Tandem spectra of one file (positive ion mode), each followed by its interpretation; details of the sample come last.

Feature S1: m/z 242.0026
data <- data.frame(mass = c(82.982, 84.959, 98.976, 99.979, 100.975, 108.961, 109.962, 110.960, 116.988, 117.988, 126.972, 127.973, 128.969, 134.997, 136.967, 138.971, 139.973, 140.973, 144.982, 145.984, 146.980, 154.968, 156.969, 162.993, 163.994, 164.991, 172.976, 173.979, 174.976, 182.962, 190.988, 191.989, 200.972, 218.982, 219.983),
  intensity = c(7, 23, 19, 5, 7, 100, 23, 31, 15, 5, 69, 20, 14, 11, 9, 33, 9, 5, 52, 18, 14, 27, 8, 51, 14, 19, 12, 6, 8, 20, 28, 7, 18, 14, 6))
Reads as inorganic or metal-containing ion. Elutes at 14 s.

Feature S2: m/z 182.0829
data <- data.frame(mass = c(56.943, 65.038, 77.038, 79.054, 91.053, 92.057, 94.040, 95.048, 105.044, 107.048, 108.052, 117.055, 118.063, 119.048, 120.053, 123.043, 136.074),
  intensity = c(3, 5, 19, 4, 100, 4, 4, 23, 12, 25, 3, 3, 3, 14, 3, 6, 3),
  label = c(NA, "C5H5+", "C6H5+", NA, "C7H7+ (loss of C2H5NO3)", NA, NA, "C6H7O+ (loss of C3H5NO2)", NA, "C7H7O+ (loss of C2H5NO2)", NA, NA, NA, "C8H7O+ (loss of CH5NO2)", NA, "C7H7O2+ (loss of C2H5NO)", NA))
[M+H]+ of C9H11NO3; best candidate, uncertain: Tyrosine, NC(Cc1ccc(O)cc1)C(=O)O. Class: Carboxylic acids and derivatives. Elutes at 33 s.
Possible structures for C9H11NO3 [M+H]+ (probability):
  Tyrosine, NC(Cc1ccc(O)cc1)C(=O)O 0.63
  not listed 0.37

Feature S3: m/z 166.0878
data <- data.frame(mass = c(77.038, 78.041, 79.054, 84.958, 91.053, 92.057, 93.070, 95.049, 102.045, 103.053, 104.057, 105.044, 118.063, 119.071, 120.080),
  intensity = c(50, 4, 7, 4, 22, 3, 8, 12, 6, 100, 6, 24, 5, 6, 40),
  label = c("C6H5+ (loss of C3H7NO2)", NA, "C6H7+ (loss of C3H5NO2)", NA, "C7H7+ (loss of C2H5NO2)", NA, "C7H9+ (loss of C2H3NO2)", "C6H7O+ (loss of C3H5NO)", NA, "C8H7+ (loss of CH5NO2)", NA, NA, NA, NA, "C8H10N+ (loss of CH2O2)"))
[M+H]+ of C9H11NO2; best candidate, uncertain: Phenylalanine, NC(Cc1ccccc1)C(=O)O. Elutes at 57 s.
Possible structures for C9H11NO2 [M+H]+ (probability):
  Phenylalanine, NC(Cc1ccccc1)C(=O)O 0.66
  not listed 0.34

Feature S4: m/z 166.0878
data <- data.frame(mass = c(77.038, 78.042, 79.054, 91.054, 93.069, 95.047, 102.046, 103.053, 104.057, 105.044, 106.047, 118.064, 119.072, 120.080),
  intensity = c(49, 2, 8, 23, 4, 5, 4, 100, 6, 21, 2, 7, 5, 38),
  label = c("C6H5+ (loss of C3H7NO2)", NA, "C6H7+ (loss of C3H5NO2)", "C7H7+ (loss of C2H5NO2)", NA, NA, NA, "C8H7+ (loss of CH5NO2)", NA, NA, NA, "C8H8N+ (loss of CH4O2)", NA, "C8H10N+ (loss of CH2O2)"))
[M+H]+ of C9H11NO2; best candidate, uncertain: Phenylalanine, NC(Cc1ccccc1)C(=O)O. Elutes at 60 s.
Possible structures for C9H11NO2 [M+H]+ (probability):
  Phenylalanine, NC(Cc1ccccc1)C(=O)O 0.67
  not listed 0.33

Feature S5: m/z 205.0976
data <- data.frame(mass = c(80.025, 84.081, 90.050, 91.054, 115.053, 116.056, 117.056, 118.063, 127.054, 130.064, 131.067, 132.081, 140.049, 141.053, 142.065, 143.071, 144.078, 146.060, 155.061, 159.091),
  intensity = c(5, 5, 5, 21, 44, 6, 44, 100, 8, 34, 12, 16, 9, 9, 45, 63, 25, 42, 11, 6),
  label = c(NA, "C5H10N+", NA, "C7H7+", "C9H7+ (loss of C2H6N2O2)", NA, NA, "C8H8N+ (loss of C3H5NO2)", "C10H7+ (loss of CH6N2O2)", "C9H8N+ (loss of C2H5NO2)", NA, "C9H10N+ (loss of C2H3NO2)", "C10H6N+ (loss of CH7NO2)", NA, "C10H8N+ (loss of CH5NO2)", NA, NA, "C9H8NO+ (loss of C2H5NO)", "C10H7N2+ (loss of CH6O2)", "C10H11N2+ (loss of CH2O2)"))
[M+H]+ of C11H12N2O2; best candidate, uncertain: Tryptophan, NC(Cc1c[nH]c2ccccc12)C(=O)O. Elutes at 148 s.
Possible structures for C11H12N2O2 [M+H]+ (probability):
  Tryptophan, NC(Cc1c[nH]c2ccccc12)C(=O)O 0.51
  not listed 0.49

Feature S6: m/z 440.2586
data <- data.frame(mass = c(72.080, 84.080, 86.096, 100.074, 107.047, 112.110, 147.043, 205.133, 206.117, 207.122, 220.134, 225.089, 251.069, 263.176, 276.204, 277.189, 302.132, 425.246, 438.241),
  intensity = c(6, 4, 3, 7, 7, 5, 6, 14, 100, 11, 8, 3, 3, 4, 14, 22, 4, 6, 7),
  label = c("C4H10N+", NA, NA, "C5H10NO+", NA, NA, "C9H7O2+", "C12H17N2O+", "C12H16NO2+", NA, "C13H18NO2+", NA, NA, NA, NA, "C16H25N2O2+", NA, NA, NA))
C25H34N3O4+; most likely C25H33N3O4 as [M+H]+. No structure assigned. A better scan would help confirm this. Elutes at 207 s.
Possible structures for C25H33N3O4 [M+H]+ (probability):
  NCCCCN(CCCNC(=O)CCc1ccc(O)cc1)C(=O)C=Cc1ccc(O)cc1 (in silico) 0.11
  O=C(C=Cc1ccc(O)cc1)NCCCCNCCCNC(=O)CCc1ccc(O)cc1 (in silico) 0.07
  not listed 0.82

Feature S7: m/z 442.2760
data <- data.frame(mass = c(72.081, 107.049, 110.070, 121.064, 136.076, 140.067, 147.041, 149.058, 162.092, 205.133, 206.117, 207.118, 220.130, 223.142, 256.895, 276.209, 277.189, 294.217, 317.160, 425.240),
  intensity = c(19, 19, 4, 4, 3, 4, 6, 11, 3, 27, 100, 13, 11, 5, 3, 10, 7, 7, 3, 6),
  label = c("C4H10N+", "C7H7O+", "C5H8N3+", NA, NA, NA, "C4H7N2O4+", NA, NA, "C12H17N2O+", "C12H16NO2+", NA, "C8H18N3O4+", "C12H19N2O2+", NA, "C16H26N3O+", "C16H25N2O2+", "C16H28N3O2+", NA, "C25H33N2O4+ (loss of NH3)"))
C25H36N3O4+; most likely C25H35N3O4 as [M+H]+. No structure assigned. Class: Phenols. Elutes at 210 s.
Possible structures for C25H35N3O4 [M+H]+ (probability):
  NCCCCN(CCCNC(=O)CCc1ccc(O)cc1)C(=O)CCc1ccc(O)cc1 (in silico) 0.11
  O=C(CCc1ccc(O)cc1)NCCCCNCCCNC(=O)CCc1ccc(O)cc1 (in silico) 0.05
  not listed 0.84

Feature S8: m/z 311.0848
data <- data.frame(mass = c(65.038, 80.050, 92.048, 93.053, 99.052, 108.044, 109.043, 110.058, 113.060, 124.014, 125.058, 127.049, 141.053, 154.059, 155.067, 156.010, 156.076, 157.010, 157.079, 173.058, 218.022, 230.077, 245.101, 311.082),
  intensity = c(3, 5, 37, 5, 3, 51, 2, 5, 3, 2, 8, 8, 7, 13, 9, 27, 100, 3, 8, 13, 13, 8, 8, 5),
  label = c(NA, "C5H6N+", "C6H6N+ (*c1ccc(N)cc1)", NA, NA, "C6H6NO+", NA, NA, NA, NA, NA, "C5H7N2O2+", NA, "C6H8N3O2+ (*Nc1cc(OC)nc(OC)n1)", NA, "C6H6NO2S+ (*S(=O)(=O)c1ccc(N)cc1)", "C6H10N3O2+ (*Nc1cc(OC)nc(OC)n1)", NA, NA, NA, NA, NA, "C12H13N4O2+ (loss of H2O2S)", "C12H15N4O4S+ precursor"))
[M+H]+ of C12H14N4O4S, probably Sulfadimethoxine, COc1cc(NS(=O)(=O)c2ccc(N)cc2)nc(OC)n1. Class: Benzene and substituted derivatives. Elutes at 262 s.
Possible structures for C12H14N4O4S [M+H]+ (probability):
  Sulfadimethoxine, COc1cc(NS(=O)(=O)c2ccc(N)cc2)nc(OC)n1 0.78
  sulphamoprine, COc1cc(OC)nc(NS(=O)(=O)c2ccc(N)cc2)n1 0.09
  Sulfadoxine, COc1ncnc(NS(=O)(=O)c2ccc(N)cc2)c1OC 0.05
  not listed 0.08

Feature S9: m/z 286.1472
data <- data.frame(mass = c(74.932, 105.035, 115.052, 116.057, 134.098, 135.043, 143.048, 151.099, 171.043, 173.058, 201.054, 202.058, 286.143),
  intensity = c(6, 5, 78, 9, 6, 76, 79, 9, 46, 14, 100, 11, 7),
  label = c(NA, "C7H5O+", "C9H7+", NA, "C9H12N+", "C8H7O2+", "C10H7O+", NA, "C11H7O2+", "C11H9O2+", "C12H9O3+ (loss of C5H11N)", NA, "C17H20NO3+ precursor"))
Ion formula C17H20NO3+; adduct and structure open. Class: Benzodioxoles. A better scan would help confirm this. Elutes at 351 s.

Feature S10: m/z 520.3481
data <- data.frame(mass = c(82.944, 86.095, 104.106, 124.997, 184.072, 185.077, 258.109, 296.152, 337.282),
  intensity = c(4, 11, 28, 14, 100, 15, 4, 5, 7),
  label = c(NA, "C5H12N+", "C5H14NO+", NA, "C5H15NO4P+", NA, "C8H21NO6P+", NA, NA))
C26H51NO7P+; most likely C26H50NO7P as [M+H]+. No structure assigned. Elutes at 389 s.

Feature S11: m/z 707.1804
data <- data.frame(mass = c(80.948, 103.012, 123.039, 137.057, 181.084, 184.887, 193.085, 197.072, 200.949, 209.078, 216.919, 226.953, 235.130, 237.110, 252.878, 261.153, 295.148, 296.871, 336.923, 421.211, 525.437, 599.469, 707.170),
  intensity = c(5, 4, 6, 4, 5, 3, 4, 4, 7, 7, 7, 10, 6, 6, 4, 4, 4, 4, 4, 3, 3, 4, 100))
Ion formula C30H36NaO18+; adduct and structure open. This ion alone may not settle the call. Elutes at 603 s.

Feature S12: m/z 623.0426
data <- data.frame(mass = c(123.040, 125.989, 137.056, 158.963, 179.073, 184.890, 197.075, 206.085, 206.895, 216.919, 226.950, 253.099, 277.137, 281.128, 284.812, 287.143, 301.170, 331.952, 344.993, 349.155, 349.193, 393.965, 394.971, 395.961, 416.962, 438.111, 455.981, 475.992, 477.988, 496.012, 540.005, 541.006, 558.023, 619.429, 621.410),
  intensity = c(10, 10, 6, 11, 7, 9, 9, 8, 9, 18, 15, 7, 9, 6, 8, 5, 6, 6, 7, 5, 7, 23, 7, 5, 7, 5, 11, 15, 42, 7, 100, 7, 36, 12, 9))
Reads as inorganic or metal-containing ion. A better scan would help confirm this. Elutes at 604 s.

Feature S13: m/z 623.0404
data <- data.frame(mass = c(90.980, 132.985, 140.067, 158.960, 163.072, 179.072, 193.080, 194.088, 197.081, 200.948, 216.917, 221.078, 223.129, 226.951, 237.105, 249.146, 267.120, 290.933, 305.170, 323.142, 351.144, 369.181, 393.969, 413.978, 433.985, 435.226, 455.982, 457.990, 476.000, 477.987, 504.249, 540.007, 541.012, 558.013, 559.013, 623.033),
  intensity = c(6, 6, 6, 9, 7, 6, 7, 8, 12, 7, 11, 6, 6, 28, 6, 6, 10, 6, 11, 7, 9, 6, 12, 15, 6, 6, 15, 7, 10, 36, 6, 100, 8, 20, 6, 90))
Reads as inorganic or metal-containing ion. A better scan would help confirm this. Elutes at 638 s.

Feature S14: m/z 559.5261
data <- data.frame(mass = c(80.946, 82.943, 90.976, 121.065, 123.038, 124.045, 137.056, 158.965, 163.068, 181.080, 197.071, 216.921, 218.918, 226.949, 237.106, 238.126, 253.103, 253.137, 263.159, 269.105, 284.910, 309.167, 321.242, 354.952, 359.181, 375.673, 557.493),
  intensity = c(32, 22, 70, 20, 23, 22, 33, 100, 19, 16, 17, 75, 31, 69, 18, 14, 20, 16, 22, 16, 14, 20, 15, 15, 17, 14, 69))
Reads as inorganic or metal-containing ion. A better scan would help confirm this. Elutes at 649 s.

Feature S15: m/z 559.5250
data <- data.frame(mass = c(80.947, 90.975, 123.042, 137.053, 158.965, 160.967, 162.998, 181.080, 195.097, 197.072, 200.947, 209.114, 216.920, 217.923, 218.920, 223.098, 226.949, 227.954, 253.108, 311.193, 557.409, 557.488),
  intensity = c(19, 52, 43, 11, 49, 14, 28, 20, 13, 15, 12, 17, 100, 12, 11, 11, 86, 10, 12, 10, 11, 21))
Reads as inorganic or metal-containing ion. Elutes at 652 s.

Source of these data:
Sample origin: Homo sapiens
Mass spectrometer: maXis
Study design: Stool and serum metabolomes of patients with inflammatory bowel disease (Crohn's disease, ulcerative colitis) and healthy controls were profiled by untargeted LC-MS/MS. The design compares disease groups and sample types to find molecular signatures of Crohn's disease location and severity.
Run details: material: feces
Data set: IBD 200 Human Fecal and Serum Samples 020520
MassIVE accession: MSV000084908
